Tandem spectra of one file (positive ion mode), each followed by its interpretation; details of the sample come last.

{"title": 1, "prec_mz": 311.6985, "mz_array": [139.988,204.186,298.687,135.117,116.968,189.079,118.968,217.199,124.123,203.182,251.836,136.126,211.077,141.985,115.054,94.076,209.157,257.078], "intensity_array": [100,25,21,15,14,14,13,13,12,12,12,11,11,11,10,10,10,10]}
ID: No confident formula. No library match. It comes off at 11.8 min.

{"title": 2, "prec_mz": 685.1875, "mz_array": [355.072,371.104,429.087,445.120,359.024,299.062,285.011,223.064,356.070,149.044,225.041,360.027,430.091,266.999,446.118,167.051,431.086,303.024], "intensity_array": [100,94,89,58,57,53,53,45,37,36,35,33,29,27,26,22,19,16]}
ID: Reads as siloxane background ion. It comes off at 11.9 min.

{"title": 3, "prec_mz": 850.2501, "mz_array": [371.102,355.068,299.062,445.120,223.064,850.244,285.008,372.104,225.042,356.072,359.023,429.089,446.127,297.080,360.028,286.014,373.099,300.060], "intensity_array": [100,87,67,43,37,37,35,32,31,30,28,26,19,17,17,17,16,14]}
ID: Reads as siloxane background ion. It comes off at 13.2 min.

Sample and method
Organism: Citrus sinensis
Acquired on: maXis 4G
Preparation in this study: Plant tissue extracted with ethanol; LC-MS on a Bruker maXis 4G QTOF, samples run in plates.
Material: Roots
Hlb disease rating: 4
Health: Sick
Strain: Valencia
Genotype: rootstock: Swingle
Project: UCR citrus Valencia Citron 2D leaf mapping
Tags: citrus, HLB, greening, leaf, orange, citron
